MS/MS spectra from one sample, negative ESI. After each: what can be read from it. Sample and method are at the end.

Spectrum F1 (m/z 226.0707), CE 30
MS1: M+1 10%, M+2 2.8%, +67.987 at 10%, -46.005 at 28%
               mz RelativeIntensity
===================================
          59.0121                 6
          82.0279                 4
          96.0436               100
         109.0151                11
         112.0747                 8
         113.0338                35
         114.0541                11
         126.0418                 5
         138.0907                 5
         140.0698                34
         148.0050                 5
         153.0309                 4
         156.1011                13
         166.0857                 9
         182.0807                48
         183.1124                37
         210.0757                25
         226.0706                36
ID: Tentative composition C10H12NO5-. This ion alone may not settle the call. Eluted at 492 s.

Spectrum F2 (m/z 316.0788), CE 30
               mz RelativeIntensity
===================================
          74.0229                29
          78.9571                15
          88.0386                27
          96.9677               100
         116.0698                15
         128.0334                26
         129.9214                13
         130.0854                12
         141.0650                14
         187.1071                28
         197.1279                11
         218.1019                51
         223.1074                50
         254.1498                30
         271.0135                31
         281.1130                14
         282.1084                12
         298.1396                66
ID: Tentative composition C9H19NO9P-. The spectrum may be mixed. Eluted at 494 s.

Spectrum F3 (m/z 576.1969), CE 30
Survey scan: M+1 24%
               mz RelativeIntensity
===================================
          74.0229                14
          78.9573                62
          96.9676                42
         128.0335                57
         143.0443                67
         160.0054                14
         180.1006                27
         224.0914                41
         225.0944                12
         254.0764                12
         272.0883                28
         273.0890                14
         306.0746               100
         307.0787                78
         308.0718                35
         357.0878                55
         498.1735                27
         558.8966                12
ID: Unassigned. Eluted at 495 s.

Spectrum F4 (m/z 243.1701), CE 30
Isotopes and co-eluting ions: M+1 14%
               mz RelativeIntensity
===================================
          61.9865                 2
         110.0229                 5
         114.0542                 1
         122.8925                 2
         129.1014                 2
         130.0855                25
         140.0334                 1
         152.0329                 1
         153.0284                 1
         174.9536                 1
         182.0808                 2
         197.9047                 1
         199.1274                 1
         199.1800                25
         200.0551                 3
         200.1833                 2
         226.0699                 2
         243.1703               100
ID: Likely formula C12H24N2O3 ([M-H]-, ion C12H23N2O3-). Likely class: Carboxylic acids and derivatives. A better scan would help confirm this. Confidence 0.93. Eluted at 502 s.
Structure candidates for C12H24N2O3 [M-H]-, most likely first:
Leucylleucine, CC(C)CC(N)C(=O)NC(CC(C)C)C(=O)O 0.30
H-Leu-Ile-OH, CCC(C)C(NC(=O)C(N)CC(C)C)C(=O)O 0.12
H-Ile-Leu-OH, CCC(C)C(N)C(=O)NC(CC(C)C)C(=O)O 0.05
Isoleucylisoleucine, CCC(C)C(N)C(=O)NC(C(=O)O)C(C)CC 0.04
something else 0.49
Annotated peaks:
243.1703 precursor
199.1800 C11H23N2O- loss of CO2
130.0855 C6H12NO2-
129.1014 C6H13N2O-

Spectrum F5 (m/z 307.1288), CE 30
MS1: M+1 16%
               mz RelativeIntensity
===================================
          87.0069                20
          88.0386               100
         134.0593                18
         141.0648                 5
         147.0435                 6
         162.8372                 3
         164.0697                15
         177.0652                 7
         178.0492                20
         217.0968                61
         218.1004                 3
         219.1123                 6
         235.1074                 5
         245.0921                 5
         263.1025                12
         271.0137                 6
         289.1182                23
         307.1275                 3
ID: Tentative composition C15H19N2O5-. Confidence 0.86. Eluted at 503 s.
Annotated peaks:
307.1275 precursor
289.1182 C15H17N2O4- loss of H2O
263.1025 C13H15N2O4- loss of C2H4O
245.0921 C13H13N2O3- loss of C2H6O2
235.1074 C12H15N2O3- loss of C3H4O2
219.1123 C12H15N2O2- loss of C3H4O3
217.0968 C12H13N2O2- loss of C3H6O3
178.0492 C9H8NO3-
177.0652 C9H9N2O2-
164.0697 C9H10NO2-
147.0435 C9H7O2-
134.0593 C8H8NO-

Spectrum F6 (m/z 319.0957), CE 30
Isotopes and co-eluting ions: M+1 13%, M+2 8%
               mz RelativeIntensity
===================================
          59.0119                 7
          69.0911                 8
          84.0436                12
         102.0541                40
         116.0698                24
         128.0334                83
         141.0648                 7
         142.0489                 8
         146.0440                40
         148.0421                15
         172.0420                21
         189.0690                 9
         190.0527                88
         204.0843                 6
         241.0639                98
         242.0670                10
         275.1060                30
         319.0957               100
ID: Losses from the precursor: CO2 to 275.1060, C5H7NO3 to 190.0527. Eluted at 503 s.

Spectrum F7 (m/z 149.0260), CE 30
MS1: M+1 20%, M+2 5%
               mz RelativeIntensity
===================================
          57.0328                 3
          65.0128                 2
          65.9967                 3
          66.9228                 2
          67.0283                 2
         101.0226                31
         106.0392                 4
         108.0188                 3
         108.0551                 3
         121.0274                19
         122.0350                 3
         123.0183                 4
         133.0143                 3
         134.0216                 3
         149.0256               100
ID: Losses from the precursor: CH4S to 101.0226. Eluted at 506 s.

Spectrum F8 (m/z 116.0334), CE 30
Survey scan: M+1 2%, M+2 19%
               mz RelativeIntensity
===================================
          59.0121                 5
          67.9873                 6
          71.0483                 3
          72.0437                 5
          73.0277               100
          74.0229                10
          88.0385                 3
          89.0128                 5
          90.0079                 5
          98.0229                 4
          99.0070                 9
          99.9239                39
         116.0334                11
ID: Losses from the precursor: C2H2O to 74.0229, HNCO to 73.0277. Eluted at 514 s.

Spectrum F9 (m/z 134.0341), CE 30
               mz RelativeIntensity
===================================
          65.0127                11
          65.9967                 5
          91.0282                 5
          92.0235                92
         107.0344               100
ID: Losses from the precursor: C2H2O to 92.0235. The spectrum may be mixed. Eluted at 530 s.

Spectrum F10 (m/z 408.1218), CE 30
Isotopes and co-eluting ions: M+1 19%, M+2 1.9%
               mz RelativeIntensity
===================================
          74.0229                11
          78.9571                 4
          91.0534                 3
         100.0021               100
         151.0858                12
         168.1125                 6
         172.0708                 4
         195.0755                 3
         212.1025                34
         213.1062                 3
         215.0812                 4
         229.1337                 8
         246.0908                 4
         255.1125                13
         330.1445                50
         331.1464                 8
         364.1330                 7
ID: Likely formula C18H23N3O6S ([M-H]-, ion C18H22N3O6S-). Some main peaks are unassigned, so the spectrum may be mixed. Eluted at 558 s.

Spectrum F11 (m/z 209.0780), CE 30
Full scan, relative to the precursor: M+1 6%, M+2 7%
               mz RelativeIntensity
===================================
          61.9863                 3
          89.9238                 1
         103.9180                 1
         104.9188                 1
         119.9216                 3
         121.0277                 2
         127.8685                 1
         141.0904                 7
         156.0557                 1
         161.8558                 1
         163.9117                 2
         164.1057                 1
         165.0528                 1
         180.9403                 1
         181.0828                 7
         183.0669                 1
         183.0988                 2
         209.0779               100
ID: Losses from the precursor: CO to 181.0828. Eluted at 572 s.

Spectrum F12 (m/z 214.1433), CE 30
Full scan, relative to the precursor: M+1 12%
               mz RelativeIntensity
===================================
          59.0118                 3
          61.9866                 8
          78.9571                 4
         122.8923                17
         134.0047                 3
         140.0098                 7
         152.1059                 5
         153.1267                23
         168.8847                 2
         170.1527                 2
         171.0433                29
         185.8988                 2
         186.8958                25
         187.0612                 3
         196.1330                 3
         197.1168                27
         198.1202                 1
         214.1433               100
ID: Tentative composition C11H20NO3-. Eluted at 578 s.

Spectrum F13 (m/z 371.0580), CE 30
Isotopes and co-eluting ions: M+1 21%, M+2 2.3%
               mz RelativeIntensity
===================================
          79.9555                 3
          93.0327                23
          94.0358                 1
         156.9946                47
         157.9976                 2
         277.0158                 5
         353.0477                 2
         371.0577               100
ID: Tentatively 2-[hydroxy-bis(4-hydroxyphenyl)methyl]benzenesulfonic acid, O=S(=O)(O)c1ccccc1C(O)(c1ccc(O)cc1)c1ccc(O)cc1 (C19H16O6S, [M-H]-). Confidence 0.59. Eluted at 585 s.
Structure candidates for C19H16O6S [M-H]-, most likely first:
2-[hydroxy-bis(4-hydroxyphenyl)methyl]benzenesulfonic acid, O=S(=O)(O)c1ccccc1C(O)(c1ccc(O)cc1)c1ccc(O)cc1 0.59
something else 0.41
Annotated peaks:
371.0577 precursor
277.0158 C13H9O5S- loss of C6H6O
156.9946 C6H5O3S-

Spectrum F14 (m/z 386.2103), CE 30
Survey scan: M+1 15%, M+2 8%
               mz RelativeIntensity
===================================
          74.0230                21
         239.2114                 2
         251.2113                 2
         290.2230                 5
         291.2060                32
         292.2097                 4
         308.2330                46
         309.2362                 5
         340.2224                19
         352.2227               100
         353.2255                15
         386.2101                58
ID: Losses from the precursor: H2S to 352.2227. Ranked ion formulas (unconfirmed): C18H32N3O4S- (56% of fragment height). Top candidate: [M-H]- of C18H33N3O4S. Under C18H32N3O4S-: peaks explained: 352.2227 C18H30N3O4-, 340.2224 C17H30N3O4-, 308.2330 C17H30N3O2-, 291.2060 C17H27N2O2-. Eluted at 586 s.

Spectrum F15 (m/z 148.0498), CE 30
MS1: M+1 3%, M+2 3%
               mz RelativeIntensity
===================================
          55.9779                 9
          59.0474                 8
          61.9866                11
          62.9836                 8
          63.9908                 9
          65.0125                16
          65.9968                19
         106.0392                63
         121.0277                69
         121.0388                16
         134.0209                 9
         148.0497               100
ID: Losses from the precursor: HCN to 121.0388, C2H2O to 106.0392. Eluted at 596 s.

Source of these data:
Organism: Homo sapiens
Method: negative mode, HSS T3 reversed phase
Treatment: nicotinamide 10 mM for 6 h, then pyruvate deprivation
Material: colorectal cancer cells
Time: 72 h pyruvate deprivation
Strain: RKO
Genotype: wild type (negative control shRNA)
Study: SIRT3 induces cell senescence via regulating deacetylation of SLC25A13 in colorectal cancer
Repository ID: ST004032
